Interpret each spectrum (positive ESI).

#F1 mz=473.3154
109.0739 119
114.0918 126
145.1026 135 C11H13+
179.1792 115 C13H23+
249.0682 415
305.1274 999 C17H22O3P+
306.1340 183
361.1895 904 C21H30O3P+
362.1965 325
363.1641 117
363.1940 135
417.2508 190 C25H38O3P+ (C4H8 lost)
446.2737 119
471.3272 196
Assignment: C29H46O3P+; most likely C29H45O3P as [M+H]+. No structure assigned. Class: Benzene and substituted derivatives. A better scan would help confirm this. Retention time: 9.5 min.
Candidates for C29H45O3P [M+H]+, with the chance of each: CC(C)(C)c1ccc(OP(C)(=O)Oc2ccc(C(C)(C)C)cc2C(C)(C)C)c(C(C)(C)C)c1 (20%); bis(2,4-ditert-butylphenyl) methyl phosphite, COP(Oc1ccc(C(C)(C)C)cc1C(C)(C)C)Oc1ccc(C(C)(C)C)cc1C(C)(C)C (11%); Cc1cc(C(C)(C)C)c(OP(O)Oc2ccc(C(C)(C)C)cc2C(C)(C)C)c(C(C)(C)C)c1 (9%); not listed (60%)

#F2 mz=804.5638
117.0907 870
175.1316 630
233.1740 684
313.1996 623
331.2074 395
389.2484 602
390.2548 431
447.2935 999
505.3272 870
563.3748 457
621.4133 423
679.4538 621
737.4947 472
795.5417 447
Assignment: Formula: undetermined. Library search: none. Retention time: 9.9 min.

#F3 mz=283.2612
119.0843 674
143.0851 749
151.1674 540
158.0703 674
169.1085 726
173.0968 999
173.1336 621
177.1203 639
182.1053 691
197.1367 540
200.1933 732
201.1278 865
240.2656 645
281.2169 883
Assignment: Best ion formula, uncertain: C18H35O2+. A better scan would help confirm this. Some main peaks are unassigned, so the spectrum may be mixed. Retention time: 9.8 min.

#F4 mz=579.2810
115.0375 51
133.0269 70
134.0651 54
150.0334 49
163.0703 47
230.1163 53
230.9960 75
245.1253 79
249.0021 57
313.2802 64
341.0533 112
353.2629 999 C19H38NaO4+
354.2684 184
579.2777 96 C25H48NaO11S+ (precursor)
Assignment: Tentatively the lipid SQMG 16:0 (C25H48O11S, [M+Na]+). A better scan would help confirm this. Retention time: 6.5 min.

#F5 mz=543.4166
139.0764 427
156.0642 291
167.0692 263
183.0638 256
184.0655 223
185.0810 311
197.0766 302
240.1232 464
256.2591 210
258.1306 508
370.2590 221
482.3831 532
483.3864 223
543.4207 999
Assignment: Formula: undetermined. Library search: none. Retention time: 9.1 min.

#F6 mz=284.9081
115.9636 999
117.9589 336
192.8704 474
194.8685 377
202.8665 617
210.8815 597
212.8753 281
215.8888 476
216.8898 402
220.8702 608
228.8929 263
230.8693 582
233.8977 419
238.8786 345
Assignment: Likely inorganic or metal-containing ion. Retention time: 12.9 min.

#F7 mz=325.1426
152.0603 170
165.0719 167 C13H9+
166.0772 180
167.0852 980 C13H11+
177.0692 497 C14H9+
178.0776 341
179.0840 324 C14H11+
194.0727 230
195.0796 999 C14H11O+
196.0824 154
205.0674 450
205.0955 152
223.0739 548 C15H11O2+
233.0581 160
Assignment: C20H21O4+; most likely C20H20O4 as [M+H]+. No structure assigned. Retention time: 6.7 min.
Candidates for C20H20O4 [M+H]+, with the chance of each: diethyl (E)-2,3-diphenylbut-2-enedioate, CCOC(=O)C(=C(C(=O)OCC)c1ccccc1)c1ccccc1 (34%); not listed (66%)

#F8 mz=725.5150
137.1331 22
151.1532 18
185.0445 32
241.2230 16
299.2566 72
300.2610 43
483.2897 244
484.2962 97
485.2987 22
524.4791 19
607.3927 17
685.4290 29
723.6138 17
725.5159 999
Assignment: Low-mass fragments fit 137.1331 C10H17+. Formula: undetermined. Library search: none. Retention time: 10.7 min.

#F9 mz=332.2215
106.0479 98
205.0860 108 C12H13O3+
230.1534 109 C15H20NO+
244.1615 151
245.1440 107
258.1535 101
271.1935 158
276.1591 103 C16H22NO3+ (C4H8 lost)
286.2163 389 C19H28NO+ (CH2O2 lost)
286.2654 119
314.2098 999 C20H28NO2+ (H2O lost)
315.2077 166
330.3341 124
332.2179 457
Assignment: Best ion formula, uncertain: C20H30NO3+. Retention time: 6.8 min.

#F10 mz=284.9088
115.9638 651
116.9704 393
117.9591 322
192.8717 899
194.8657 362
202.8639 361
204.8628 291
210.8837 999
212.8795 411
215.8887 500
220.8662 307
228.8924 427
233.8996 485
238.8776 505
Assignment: Likely inorganic or metal-containing ion. A better scan would help confirm this. Retention time: 12.4 min.

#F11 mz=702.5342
90.0647 117
131.0740 133
133.0867 999 C6H13O3+
134.0949 189
177.1118 467 C8H17O4+
309.1872 111 C21H25O2+
321.2372 226
327.2291 161 C22H31O2+
343.2229 106 C22H31O3+
371.2264 135
397.2323 147
503.3065 283 C22H47O12+
504.3076 121
702.5268 163
Assignment: Best ion formula, uncertain: C35H76NO12+. Retention time: 7.5 min.
Candidates for C35H72O12 [M+NH4]+, with the chance of each: CCCCCCCCCCCCCOCCOCCOCCOCCOCCOCCOCCOCCOCCOCCOCCO (14%); not listed (86%)

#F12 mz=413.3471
105.0713 115 C8H9+
107.0858 87 C8H11+
112.0891 82
115.0856 100 C5H11N2O+
116.0712 290 C5H10NO2+
133.0647 978 C9H9O+
134.0674 100
158.0928 508 C6H12N3O2+
175.1195 350 C6H15N4O2+
256.2657 70 C16H34NO+
354.2987 153 C21H40NO3+ (CH5N3 lost)
394.2457 70
396.3178 114 C22H42N3O3+ (NH3 lost)
413.3458 999 C22H45N4O3+ (precursor)
Assignment: Likely C16:0 N-Acyl Arginine, CCCCCCCCCCCCCCCC(=O)NC(CCCN=C(N)N)C(=O)O or a close isomer (C22H44N4O3, [M+H]+). Retention time: 6.4 min.
Candidates for C22H44N4O3 [M+H]+, with the chance of each: C16:0 N-Acyl Arginine, CCCCCCCCCCCCCCCC(=O)NC(CCCN=C(N)N)C(=O)O (36%); not listed (64%)

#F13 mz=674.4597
163.1119 85 C11H15O+
219.1722 88 C15H23O+ (piece *Cc1cc(C(C)(C)C)c(O)c(C(C)(C)C)c1)
267.1228 999 C14H19O5+
268.1295 89
269.1294 81
323.1841 753 C18H27O5+
324.1872 172
415.1729 263
416.1725 86
433.1855 202 C23H29O8+
471.2386 303
489.2467 80 C27H37O8+
527.2960 251
528.3000 112
Assignment: [M+NH4]+ of C39H60O8, probably CC(C)(C)c1cc(CCC(=O)OCC(CO)(CO)COC(=O)CCc2cc(C(C)(C)C)c(O)c(C(C)(C)C)c2)cc(C(C)(C)C)c1O. Retention time: 8.3 min.
Candidates for C39H60O8 [M+NH4]+, with the chance of each: CC(C)(C)c1cc(CCC(=O)OCC(CO)(CO)COC(=O)CCc2cc(C(C)(C)C)c(O)c(C(C)(C)C)c2)cc(C(C)(C)C)c1O (74%); not listed (26%)

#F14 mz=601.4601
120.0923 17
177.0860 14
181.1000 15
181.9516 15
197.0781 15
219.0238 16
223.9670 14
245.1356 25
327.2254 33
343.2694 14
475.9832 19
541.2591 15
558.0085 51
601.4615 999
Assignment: Formula: undetermined. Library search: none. Retention time: 9.6 min.

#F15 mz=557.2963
95.0858 262 C7H11+
97.1012 102 C7H13+
109.0305 105 C3H9O2S+
109.1015 205 C8H13+
123.1157 80 C9H15+
127.0393 82 C6H7O3+
137.1353 86
221.2277 95 C16H29+
239.2356 636 C16H31O+
240.2413 127
257.2491 233 C16H33O2+
313.2721 999 C19H37O3+
314.2746 318
331.2862 72 C19H39O4+
Assignment: Tentatively the lipid SQMG 16:0 (C25H48O11S, [M+H]+). Retention time: 6.5 min.

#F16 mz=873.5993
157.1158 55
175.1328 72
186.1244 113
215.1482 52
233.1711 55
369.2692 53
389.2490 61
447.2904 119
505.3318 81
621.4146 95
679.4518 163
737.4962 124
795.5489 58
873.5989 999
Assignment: Losses from the precursor: C6H6 to 795.5489. Formula: undetermined. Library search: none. Retention time: 10.3 min.

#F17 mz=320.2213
79.0576 119
91.0520 75
95.0826 140
120.0802 999 C8H10N+
121.0850 125
144.1014 77 C7H14NO2+
155.0910 83
161.1293 85
166.0878 207 C9H12NO2+
173.1331 94 C13H17+
203.1779 80 C15H23+
249.1376 79
255.1439 82
281.1531 80
Assignment: [M+H]+ of C19H29NO3; a weak lead is Phe-C10:0, CCCCCCCCCC(=O)NC(Cc1ccccc1)C(=O)O or something close to it. Class: Carboxylic acids and derivatives. Retention time: 6.4 min.
Candidates for C19H29NO3 [M+H]+, with the chance of each: Phe-C10:0, CCCCCCCCCC(=O)NC(Cc1ccccc1)C(=O)O (31%); 2-(3,7-dimethyloctanoylamino)-3-phenylpropanoic acid, CC(C)CCCC(C)CC(=O)NC(Cc1ccccc1)C(=O)O (3%); not listed (66%)

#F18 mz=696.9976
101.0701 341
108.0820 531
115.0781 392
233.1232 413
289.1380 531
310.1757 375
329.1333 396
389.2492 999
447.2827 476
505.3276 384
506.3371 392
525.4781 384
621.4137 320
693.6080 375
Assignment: Low-mass fragments fit 108.0820 C7H10N+, 101.0701 C4H9N2O+. Formula: undetermined. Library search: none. Retention time: 9.0 min.

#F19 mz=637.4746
223.1431 413 C12H19N2O2+
251.1379 461 C13H19N2O3+
269.1477 903 C13H21N2O4+
311.1572 543
312.1642 321
353.2045 999 C18H29N2O5+
363.2622 636 C21H35N2O3+
381.2727 852 C21H37N2O4+
423.2843 707 C23H39N2O5+
441.2901 345 C24H41O7+
465.3306 378 C26H45N2O5+
553.4180 398 C31H57N2O6+ (C5H8O lost)
577.4547 681 C34H61N2O5+ (C2H4O2 lost)
637.4719 380 C36H65N2O7+ (precursor)
Assignment: C36H65N2O7+; most likely C36H64N2O7 as [M+H]+. No structure assigned. Another ion of the same compound would help confirm this. Retention time: 9.4 min.

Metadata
Source given for the study: environmental samples
Instrument: maXis
Study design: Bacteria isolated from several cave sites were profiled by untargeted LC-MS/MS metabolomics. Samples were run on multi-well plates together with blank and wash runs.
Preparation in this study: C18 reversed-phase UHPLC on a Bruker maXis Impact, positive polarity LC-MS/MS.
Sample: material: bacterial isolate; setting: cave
Data set: Cave Bacteria Metabolic Profiling
Keywords: Cave Bacteria
Accession: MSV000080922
